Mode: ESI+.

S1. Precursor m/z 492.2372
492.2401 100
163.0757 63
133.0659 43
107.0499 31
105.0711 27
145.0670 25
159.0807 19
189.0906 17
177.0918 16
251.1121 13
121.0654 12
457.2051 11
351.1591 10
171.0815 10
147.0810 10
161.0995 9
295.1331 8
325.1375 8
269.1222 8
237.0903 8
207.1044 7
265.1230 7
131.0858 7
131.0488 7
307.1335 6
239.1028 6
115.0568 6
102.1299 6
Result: C29H34NO6+; most likely C29H30O6 as [M+NH4]+. No structure assigned. (p = 0.94). It comes off at 11.0 min.
Chance of each structure for C29H30O6 [M+NH4]+: c1ccc(OCC2CO2)c(Cc2cccc(Cc3ccccc3OCC3CO3)c2OCC2CO2)c1: 9%; CC(c1ccc(OCC2CO2)cc1)(c1ccc(OCC2CO2)cc1)c1ccc(OCC2CO2)cc1: 6%; c1cc(OCC2CO2)ccc1Cc1ccc(Cc2ccc(OCC3CO3)cc2)c(OCC2CO2)c1: 4%; not listed: 81%
Fragment ions: 105.0711 = C8H9+; 107.0499 = C7H7O+; 121.0654 = C8H9O+; 131.0488 = C9H7O+; 131.0858 = C10H11+; 133.0659 = C9H9O+; 147.0810 = C10H11O+; 159.0807 = C11H11O+; 163.0757 = C10H11O2+; 171.0815 = C12H11O+; 177.0918 = C11H13O2+; 189.0906 = C12H13O2+; 237.0903 = C16H13O2+; 265.1230 = C18H17O2+; 295.1331 = C19H19O3+ (C10H15NO3 lost); 307.1335 = C20H19O3+ (C9H15NO3 lost); 351.1591 = C22H23O4+ (C7H11NO2 lost); 457.2051 = C29H29O5+ (H2O + NH3 lost); 492.2401 = C29H34NO6+ precursor

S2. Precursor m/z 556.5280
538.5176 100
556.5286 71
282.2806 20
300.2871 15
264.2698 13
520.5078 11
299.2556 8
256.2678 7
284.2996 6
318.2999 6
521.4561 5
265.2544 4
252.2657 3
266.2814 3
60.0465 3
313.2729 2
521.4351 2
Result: Probably Cer 34:0;O3, C34H69NO4, as [M+H]+. (p = 0.73). It comes off at 11.0 min.
Fragment ions: 264.2698 = C18H34N+; 265.2544 = C18H33O+; 282.2806 = C18H36NO+; 318.2999 = C18H40NO3+; 520.5078 = C34H66NO2+ (2 H2O lost); 538.5176 = C34H68NO3+ (H2O lost); 556.5286 = C34H70NO4+ precursor

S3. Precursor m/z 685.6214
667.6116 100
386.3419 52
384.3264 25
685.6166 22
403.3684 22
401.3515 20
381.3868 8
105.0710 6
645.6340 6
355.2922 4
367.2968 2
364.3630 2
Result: C44H81N2O3+; most likely C44H80N2O3 as [M+H]+. No structure assigned. Likely class: Fatty Acyls. (p = 0.88). It comes off at 11.0 min.
Chance of each structure for C44H80N2O3 [M+H]+: CCCCCCCCCCCCCCCCCC(=O)NCc1cccc(CNC(=O)CCCCCCCCCCC(O)CCCCCC)c1: 12%; CCCCCCCCCCCCCCCCCC(=O)NCc1cccc(CNC(=O)CCCCCCCCCCCCCCCCCO)c1 (in silico): 3%; not listed: 85%
Fragment ions: 105.0710 = C8H9+; 381.3868 = C24H49N2O+; 384.3264 = C26H42NO+; 386.3419 = C26H44NO+; 401.3515 = C26H45N2O+; 403.3684 = C26H47N2O+; 667.6116 = C44H79N2O2+ (H2O lost)

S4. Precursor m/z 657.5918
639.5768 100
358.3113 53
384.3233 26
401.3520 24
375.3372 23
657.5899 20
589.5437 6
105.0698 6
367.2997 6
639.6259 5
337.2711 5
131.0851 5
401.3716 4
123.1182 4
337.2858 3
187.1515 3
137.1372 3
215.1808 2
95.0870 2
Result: C42H77N2O3+; most likely C42H76N2O3 as [M+H]+. No structure assigned. (p = 0.83). It comes off at 11.0 min.
Fragment ions: 105.0698 = C8H9+; 131.0851 = C10H11+; 337.2711 = C21H37O3+; 358.3113 = C24H40NO+; 367.2997 = C21H39N2O3+; 375.3372 = C24H43N2O+; 384.3233 = C26H42NO+; 401.3520 = C26H45N2O+; 401.3716 = C23H49N2O3+; 589.5437 = C41H69N2+ (CH8O3 lost); 657.5899 = C42H77N2O3+ precursor

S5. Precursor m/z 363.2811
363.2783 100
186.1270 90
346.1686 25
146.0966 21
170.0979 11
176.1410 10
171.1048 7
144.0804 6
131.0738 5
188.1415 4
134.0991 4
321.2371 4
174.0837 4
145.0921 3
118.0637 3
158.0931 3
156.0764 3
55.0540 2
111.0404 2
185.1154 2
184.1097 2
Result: Tentatively Bis(2,6-diisopropylphenyl)carbodiimide, CC(C)c1cccc(C(C)C)c1N=C=Nc1c(C(C)C)cccc1C(C)C (C25H34N2, [M+H]+). This scan alone may not settle the call. (p = 0.64). It comes off at 11.1 min.
Chance of each structure for C25H34N2 [M+H]+: Bis(2,6-diisopropylphenyl)carbodiimide, CC(C)c1cccc(C(C)C)c1N=C=Nc1c(C(C)C)cccc1C(C)C: 64%; N,N'-bis[2,3-di(propan-2-yl)phenyl]methanediimine, CC(C)c1cccc(N=C=Nc2cccc(C(C)C)c2C(C)C)c1C(C)C: 5%; N,N'-bis[2,4-di(propan-2-yl)phenyl]methanediimine, CC(C)c1ccc(N=C=Nc2ccc(C(C)C)cc2C(C)C)c(C(C)C)c1: 4%; not listed: 27%
Fragment ions: 144.0804 = C10H10N+; 146.0966 = C10H12N+; 170.0979 = C12H12N+ (C13H23N lost); 186.1270 = C13H16N+ (C12H19N lost); 363.2783 = C25H35N2+ precursor

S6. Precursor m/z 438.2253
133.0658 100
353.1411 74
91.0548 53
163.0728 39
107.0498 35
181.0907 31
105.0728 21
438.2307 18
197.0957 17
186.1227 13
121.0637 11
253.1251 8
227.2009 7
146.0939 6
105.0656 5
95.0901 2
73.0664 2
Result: Best ion formula, uncertain: C26H32NO5+. (p = 0.68). It comes off at 11.1 min.
Fragment ions: 91.0548 = C7H7+; 107.0498 = C7H7O+; 121.0637 = C8H9O+; 133.0658 = C9H9O+; 197.0957 = C14H13O+; 253.1251 = C17H17O2+ (C9H15NO3 lost); 353.1411 = C21H21O5+ (C5H11N lost); 438.2307 = C26H32NO5+ precursor

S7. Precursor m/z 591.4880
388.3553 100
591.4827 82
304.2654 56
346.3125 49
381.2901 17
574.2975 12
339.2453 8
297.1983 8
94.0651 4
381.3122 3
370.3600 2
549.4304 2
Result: Ranked ion formulas (unconfirmed): C39H63N2O2+ (81% of fragment height). It comes off at 11.1 min.

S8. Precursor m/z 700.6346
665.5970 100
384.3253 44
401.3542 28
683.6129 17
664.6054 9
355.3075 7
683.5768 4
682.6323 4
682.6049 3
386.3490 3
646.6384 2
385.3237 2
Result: Best ion formula, uncertain: C44H82N3O3+. (p = 0.54). It comes off at 11.1 min.
Fragment ions: 401.3542 = C26H45N2O+; 665.5970 = C44H77N2O2+ (H2O + NH3 lost); 683.6129 = C44H79N2O3+ (NH3 lost)

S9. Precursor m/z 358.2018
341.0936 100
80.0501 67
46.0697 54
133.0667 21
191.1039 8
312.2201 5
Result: Best ion formula, uncertain: C21H28NO4+. Much of the strong signal is not assigned to this ion. It comes off at 11.1 min.

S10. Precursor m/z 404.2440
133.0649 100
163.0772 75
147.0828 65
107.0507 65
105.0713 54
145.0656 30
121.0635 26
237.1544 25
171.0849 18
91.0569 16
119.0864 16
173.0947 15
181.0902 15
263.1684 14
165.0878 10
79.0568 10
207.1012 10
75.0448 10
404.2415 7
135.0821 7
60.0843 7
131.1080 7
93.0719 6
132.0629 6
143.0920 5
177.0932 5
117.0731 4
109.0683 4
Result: C23H34NO5+; most likely C23H33NO5 as [M+H]+. No structure assigned. (p = 0.87). It comes off at 11.1 min.
Fragment ions: 75.0448 = C3H7O2+; 105.0713 = C8H9+; 107.0507 = C7H7O+; 119.0864 = C9H11+; 121.0635 = C8H9O+; 131.1080 = C7H15O2+; 133.0649 = C9H9O+; 135.0821 = C9H11O+; 145.0656 = C10H9O+; 163.0772 = C10H11O2+; 173.0947 = C12H13O+; 207.1012 = C12H15O3+ (C11H19NO2 lost); 404.2415 = C23H34NO5+ precursor

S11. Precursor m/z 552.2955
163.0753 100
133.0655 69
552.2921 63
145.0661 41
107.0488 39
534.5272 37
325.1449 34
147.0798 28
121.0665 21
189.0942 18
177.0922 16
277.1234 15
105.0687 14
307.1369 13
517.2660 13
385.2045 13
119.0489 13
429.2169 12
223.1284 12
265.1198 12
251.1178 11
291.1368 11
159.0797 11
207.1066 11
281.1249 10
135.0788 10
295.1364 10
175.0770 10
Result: Best ion formula, uncertain: C32H42NO7+. (p = 0.80). It comes off at 11.1 min.
Fragment ions: 105.0687 = C8H9+; 107.0488 = C7H7O+; 119.0489 = C8H7O+; 121.0665 = C8H9O+; 133.0655 = C9H9O+; 145.0661 = C10H9O+; 147.0798 = C10H11O+; 159.0797 = C11H11O+; 163.0753 = C10H11O2+; 175.0770 = C11H11O2+; 177.0922 = C11H13O2+; 277.1234 = C19H17O2+; 291.1368 = C20H19O2+; 325.1449 = C20H21O4+; 552.2921 = C32H42NO7+ precursor

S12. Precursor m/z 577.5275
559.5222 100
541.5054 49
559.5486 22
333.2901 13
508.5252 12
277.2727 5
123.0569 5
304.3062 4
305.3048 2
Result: Ranked ion formulas (unconfirmed): C36H69N2O3+ (72% of fragment height). Precursor loses 2 H2O to 541.5054. It comes off at 11.1 min.

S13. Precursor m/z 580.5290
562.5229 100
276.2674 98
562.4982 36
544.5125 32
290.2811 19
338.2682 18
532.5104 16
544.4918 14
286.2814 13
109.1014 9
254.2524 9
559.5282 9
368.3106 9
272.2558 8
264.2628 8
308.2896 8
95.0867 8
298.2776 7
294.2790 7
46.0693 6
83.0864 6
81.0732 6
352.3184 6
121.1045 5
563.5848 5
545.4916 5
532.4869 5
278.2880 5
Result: Best ion formula, uncertain: C36H70NO4+. (p = 0.87). It comes off at 11.1 min.
Fragment ions: 83.0864 = C6H11+; 95.0867 = C7H11+; 109.1014 = C8H13+; 276.2674 = C19H34N+; 294.2790 = C19H36NO+; 338.2682 = C20H36NO3+; 352.3184 = C22H42NO2+; 532.5104 = C35H66NO2+ (CH4O2 lost); 544.5125 = C36H66NO2+ (2 H2O lost); 545.4916 = C36H65O3+ (H2O + NH3 lost); 562.5229 = C36H68NO3+ (H2O lost)

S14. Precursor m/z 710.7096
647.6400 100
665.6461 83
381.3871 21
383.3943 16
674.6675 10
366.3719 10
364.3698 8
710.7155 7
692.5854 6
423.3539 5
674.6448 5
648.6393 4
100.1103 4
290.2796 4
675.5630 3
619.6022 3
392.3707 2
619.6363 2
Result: Ranked ion formulas (unconfirmed): C45H92NO4+ (48% of fragment height). It comes off at 11.1 min.

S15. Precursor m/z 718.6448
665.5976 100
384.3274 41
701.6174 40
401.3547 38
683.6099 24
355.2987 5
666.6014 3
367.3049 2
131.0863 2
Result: C44H84N3O4+; most likely C44H80N2O4 as [M+NH4]+. No structure assigned. (p = 0.72). It comes off at 11.1 min.
Chance of each structure for C44H80N2O4 [M+NH4]+: CCCCCCC(O)CCCCCCCCCCC(=O)NCc1cccc(CNC(=O)CCCCCCCCCCC(O)CCCCCC)c1: 30%; CCCCCCC(O)CCCCCCCCCCC(=O)NCc1ccc(CNC(=O)CCCCCCCCCCC(O)CCCCCC)cc1: 8%; not listed: 62%
Fragment ions: 384.3274 = C26H42NO+; 401.3547 = C26H45N2O+; 665.5976 = C44H77N2O2+ (2 H2O + NH3 lost); 683.6099 = C44H79N2O3+ (H2O + NH3 lost); 701.6174 = C44H81N2O4+ (NH3 lost)

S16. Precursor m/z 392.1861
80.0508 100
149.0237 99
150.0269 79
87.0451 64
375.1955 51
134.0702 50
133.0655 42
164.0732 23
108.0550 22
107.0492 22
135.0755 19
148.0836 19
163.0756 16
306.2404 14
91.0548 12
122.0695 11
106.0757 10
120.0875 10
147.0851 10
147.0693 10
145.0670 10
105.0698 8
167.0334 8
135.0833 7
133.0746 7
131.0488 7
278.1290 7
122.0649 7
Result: Ranked ion formulas (unconfirmed): C16H30N3O6S+ (84% of fragment height). Small ions: 91.0548 C7H7+, 87.0451 C4H7O2+, 80.0508 C5H6N+. It comes off at 11.2 min.

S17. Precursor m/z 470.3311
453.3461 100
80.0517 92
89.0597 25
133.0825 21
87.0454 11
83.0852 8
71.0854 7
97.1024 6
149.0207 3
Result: Small ions: 97.1024 C7H13+, 89.0597 C4H9O2+, 87.0454 C4H7O2+, 83.0852 C6H11+, 71.0854 C5H11+. It comes off at 11.2 min.

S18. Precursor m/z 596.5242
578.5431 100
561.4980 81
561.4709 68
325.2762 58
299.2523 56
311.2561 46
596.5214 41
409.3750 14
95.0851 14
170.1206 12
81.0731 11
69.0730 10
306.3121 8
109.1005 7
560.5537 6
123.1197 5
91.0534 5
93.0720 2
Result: Ion formula C36H70NO5+; adduct and structure open. It comes off at 11.2 min.

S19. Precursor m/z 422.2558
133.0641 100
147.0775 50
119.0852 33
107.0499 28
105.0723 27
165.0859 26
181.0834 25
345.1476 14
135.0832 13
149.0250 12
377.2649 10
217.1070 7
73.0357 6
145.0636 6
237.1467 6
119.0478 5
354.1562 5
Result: Best ion formula, uncertain: C23H36NO6+. Another ion of the same compound would help confirm this. (p = 0.84). It comes off at 11.2 min.
Fragment ions: 107.0499 = C7H7O+; 119.0478 = C8H7O+; 119.0852 = C9H11+; 133.0641 = C9H9O+; 145.0636 = C10H9O+; 149.0250 = C8H5O3+; 217.1070 = C10H17O5+; 237.1467 = C14H21O3+ (C9H15NO3 lost)

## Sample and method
Source given for the study: unidentified soil organisms
Instrument: TripleTOF 5600
Sample: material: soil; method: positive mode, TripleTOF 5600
Dataset: Nitrogen deposition soil samples
